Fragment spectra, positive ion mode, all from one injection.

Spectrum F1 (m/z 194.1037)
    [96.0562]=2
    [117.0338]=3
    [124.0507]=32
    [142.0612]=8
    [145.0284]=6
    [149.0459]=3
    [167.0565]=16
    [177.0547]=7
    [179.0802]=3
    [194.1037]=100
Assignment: Ion formula probably C8H12N5O+. Energy setting: 27.5.

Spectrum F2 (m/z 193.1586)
    [81.0705]=48 "C6H9+"
    [95.0861]=59 "C7H11+ (loss of C6H10O)"
    [105.0703]=96 "C8H9+ (loss of C5H12O)"
    [107.0860]=46 "C8H11+ (loss of C5H10O)"
    [109.1015]=71 "C8H13+ (loss of C5H8O)"
    [119.0857]=59 "C9H11+ (loss of C4H10O)"
    [133.0649]=100
    [133.1013]=62 "C10H13+ (loss of C3H8O)"
    [147.1169]=45 "C11H15+ (loss of C2H6O)"
    [193.1590]=61 "precursor"
Assignment: Composition C13H21O+; not identified further. (p = 1.00). Energy setting: 27.5.
Chance of each structure for C13H20O [M+H]+: Ionone, CC(=O)C=CC1C(C)=CCCC1(C)C, p=0.12; other, p=0.88

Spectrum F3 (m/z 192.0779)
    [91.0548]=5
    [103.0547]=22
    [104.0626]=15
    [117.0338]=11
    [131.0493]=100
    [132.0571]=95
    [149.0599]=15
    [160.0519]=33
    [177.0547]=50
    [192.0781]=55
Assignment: Mass differences fit CH4O to 160.0519, C2H4O2 to 132.0571. By mass alone: 103.0547 C8H7+, 91.0548 C7H7+. No formula scored well. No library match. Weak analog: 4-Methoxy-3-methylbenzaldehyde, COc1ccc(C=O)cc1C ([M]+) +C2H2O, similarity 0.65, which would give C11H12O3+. Energy setting: 27.5.

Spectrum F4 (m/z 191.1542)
    [79.0549]=7 "C6H7+"
    [107.0860]=8 "C8H11+ (loss of C4H8N2)"
    [121.0766]=8 "C7H9N2+ (loss of C5H10)"
    [122.0841]=100 "C7H10N2+•"
    [123.0920]=35 "C7H11N2+ (loss of C5H8)"
    [135.0921]=16 "C8H11N2+ (loss of C4H8)"
    [139.0866]=14
    [147.0919]=7 "C9H11N2+ (loss of C3H8)"
    [149.1079]=9 "C9H13N2+ (loss of C3H6)"
    [191.1552]=99 "precursor"
Assignment: C12H19N2+; most likely C12H18N2 as [M+H]+. No structure assigned. (p = 0.84). Energy setting: 27.5.

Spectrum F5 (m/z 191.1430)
    [69.0343]=9 "C4H5O+"
    [83.0498]=7 "C5H7O+"
    [105.0704]=6 "C8H9+ (loss of C5H10O)"
    [107.0859]=16 "C8H11+ (loss of C5H8O)"
    [121.1015]=8 "C9H13+ (loss of C4H6O)"
    [131.0856]=7 "C10H11+ (loss of C3H8O)"
    [133.1014]=7 "C10H13+ (loss of C3H6O)"
    [135.0804]=8 "C9H11O+ (loss of C4H8)"
    [173.1330]=9 "C13H17+ (loss of H2O)"
    [191.1430]=100 "precursor"
Assignment: C13H19O+; most likely C13H18O as [M+H]+. No structure assigned. Class: Organooxygen compounds. (p = 0.72). Energy setting: 27.5.
Chance of each structure for C13H18O [M+H]+: 4-[(E)-but-2-enylidene]-3,5,5-trimethylcyclohex-2-en-1-one, CC=CC=C1C(C)=CC(=O)CC1(C)C, p=0.28; Damascenone, CC=CC(=O)C1=C(C)C=CCC1(C)C, p=0.26; 1,5,9-trimethylbicyclo[4.3.1]deca-4,8-dien-3-one, CC1=CC(=O)CC2(C)CC1CC=C2C, p=0.04; 4,8,8a-trimethyl-1,4a,5,6-tetrahydronaphthalen-2-one, CC1=CC(=O)CC2(C)C(C)=CCCC12, p=0.04; 5,5,7-trimethyl-3,4,4a,6-tetrahydronaphthalen-2-one, CC1=CC2=CC(=O)CCC2C(C)(C)C1, p=0.03; other, p=0.35

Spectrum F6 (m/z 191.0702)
    [103.0546]=23 "C8H7+ (loss of C3H4O3)"
    [115.0545]=32 "C9H7+ (loss of C2H4O3)"
    [117.0702]=66 "C9H9+ (loss of C2H2O3)"
    [123.0443]=60 "C7H7O2+ (loss of C4H4O)"
    [131.0493]=35 "C9H7O+ (loss of C2H4O2)"
    [145.0648]=100 "C10H9O+ (loss of CH2O2)"
    [149.0598]=28 "C9H9O2+ (loss of C2H2O)"
    [163.0754]=36 "C10H11O2+ (loss of CO)"
    [173.0598]=24 "C11H9O2+ (loss of H2O)"
    [191.0702]=76 "precursor"
Assignment: Ion formula probably C11H11O3+. The call may need more than this one scan. (p = 0.76). Energy setting: 27.5.

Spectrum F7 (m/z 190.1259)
    [57.0707]=28 "C4H9+"
    [59.9910]=5 "CH2NS+"
    [78.0015]=50 "CH4NOS+"
    [86.0970]=12 "C5H12N+"
    [91.0549]=4 "C7H7+ (loss of C2H13NOS)"
    [103.0546]=4
    [130.0651]=5
    [134.0634]=53 "C5H12NOS+ (loss of C4H8)"
    [147.0439]=4
    [190.1259]=100 "precursor"
Assignment: C9H20NOS+; most likely C9H19NOS as [M+H]+. No structure assigned. (p = 0.83). Energy setting: 27.5.

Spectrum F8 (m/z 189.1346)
    [57.0456]=10 "C2H5N2+"
    [70.0659]=100 "C4H8N+"
    [72.0815]=14 "C4H10N+"
    [74.0720]=28
    [84.0814]=16 "C5H10N+"
    [116.0709]=32 "C5H10NO2+ from *CCCC(N)C(=O)O"
    [116.9863]=6
    [119.0191]=9
    [144.1131]=14 "C6H14N3O+ (loss of CH3NO)"
    [189.1345]=21 "precursor"
Assignment: Likely Targinine, CNC(=N)NCCCC(N)C(=O)O (C7H16N4O2, [M+H]+). Class: Carboxylic acids and derivatives. (p = 0.76). Energy setting: 27.5.
Chance of each structure for C7H16N4O2 [M+H]+: Targinine, CNC(=N)NCCCC(N)C(=O)O, p=0.76; other, p=0.24

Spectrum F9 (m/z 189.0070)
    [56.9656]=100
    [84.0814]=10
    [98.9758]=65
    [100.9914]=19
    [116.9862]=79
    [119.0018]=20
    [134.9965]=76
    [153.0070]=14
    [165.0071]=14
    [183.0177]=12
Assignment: Probably not a sample metabolite as such: calcium adduct ion, CaC5H9O5+. (p = 0.92). Energy setting: 27.5.

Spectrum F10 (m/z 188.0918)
    [55.0187]=42 "C3H3O+"
    [56.9656]=42
    [82.0658]=37 "C5H8N+"
    [96.0813]=48 "C6H10N+ (loss of C2H4O4)"
    [98.9758]=36
    [110.0604]=100 "C6H8NO+ (loss of C2H6O3)"
    [116.9862]=36
    [124.0759]=88 "C7H10NO+ (loss of CH2O2 + H2O)"
    [152.0706]=68 "C8H10NO2+ (loss of 2 H2O)"
    [170.0811]=24 "C8H12NO3+ (loss of H2O)"
Assignment: C8H14NO4+; most likely C8H13NO4 as [M+H]+. No structure assigned. (p = 0.70). Energy setting: 27.5.
Chance of each structure for C8H13NO4 [M+H]+: N=C(CCCC(=O)O)CCC(=O)O (in silico), p=0.11; other, p=0.89

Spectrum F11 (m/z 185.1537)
    [55.0551]=33 "C4H7+"
    [69.0707]=100 "C5H9+"
    [81.0705]=18 "C6H9+"
    [83.0862]=54 "C6H11+"
    [93.0704]=27 "C7H9+ (loss of C4H12O2)"
    [107.0859]=26 "C8H11+ (loss of C3H10O2)"
    [111.0809]=18 "C7H11O+ (loss of C4H10O)"
    [121.1013]=15 "C9H13+ (loss of C2H8O2)"
    [125.1328]=15 "C9H17+ (loss of C2H4O2)"
    [149.1326]=22 "C11H17+ (loss of 2 H2O)"
Assignment: C11H21O2+; most likely C11H20O2 as [M+H]+. No structure assigned. (p = 0.75). Energy setting: 27.5.

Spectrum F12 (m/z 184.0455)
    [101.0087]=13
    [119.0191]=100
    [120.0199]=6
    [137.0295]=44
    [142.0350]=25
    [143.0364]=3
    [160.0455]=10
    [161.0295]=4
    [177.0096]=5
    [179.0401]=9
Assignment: Probably not a sample metabolite as such: magnesium adduct ion, MgC6H10NO4+. (p = 0.63). Energy setting: 27.5.

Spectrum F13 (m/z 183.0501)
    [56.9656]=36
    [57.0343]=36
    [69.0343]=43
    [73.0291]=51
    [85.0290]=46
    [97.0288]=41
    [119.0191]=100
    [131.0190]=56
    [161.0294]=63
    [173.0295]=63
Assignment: No formula scored well. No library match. Energy setting: 27.5.

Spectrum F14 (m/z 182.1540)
    [58.0296]=40 "C2H4NO+"
    [67.0551]=31 "C5H7+"
    [69.0707]=80 "C5H9+"
    [81.0706]=28 "C6H9+"
    [107.0859]=25 "C8H11+ (loss of C3H9NO)"
    [109.1015]=60 "C8H13+ (loss of C3H7NO)"
    [133.1013]=34 "C10H13+ (loss of CH7NO)"
    [135.1169]=24 "C10H15+ (loss of CH5NO)"
    [138.1278]=24 "C9H16N+ (loss of C2H4O)"
    [182.1540]=100 "precursor"
Assignment: C11H20NO+; most likely C11H19NO as [M+H]+. No structure assigned. (p = 0.84). Energy setting: 27.5.

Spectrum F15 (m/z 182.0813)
    [56.9656]=4
    [91.0548]=35 "C7H7+ benzyl/tropylium"
    [95.0497]=7 "C6H7O+ from *c1ccc(O)cc1"
    [109.0654]=3
    [119.0494]=37 "C8H7O+ (loss of CH5NO2)"
    [123.0443]=14 "C7H7O2+ (loss of C2H5NO)"
    [136.0758]=100 "C8H10NO+ tyrosine immonium"
    [147.0439]=5 "C9H7O2+ (loss of H2O + NH3)"
    [165.0547]=5 "C9H9O3+ (loss of NH3)"
    [182.0813]=6 "precursor"
Assignment: Likely Tyrosine, NC(Cc1ccc(O)cc1)C(=O)O (C9H11NO3, [M+H]+). Class: Carboxylic acids and derivatives. (p = 0.87). Energy setting: 27.5.
Chance of each structure for C9H11NO3 [M+H]+: Tyrosine, NC(Cc1ccc(O)cc1)C(=O)O, p=0.87; other, p=0.13

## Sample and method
Organism listed for the study: Indigofera bungeana
Acquired on: Q Exactive
Title: Reference metabolome of Indigofera bungeana, several tissues, redundant spectra removed
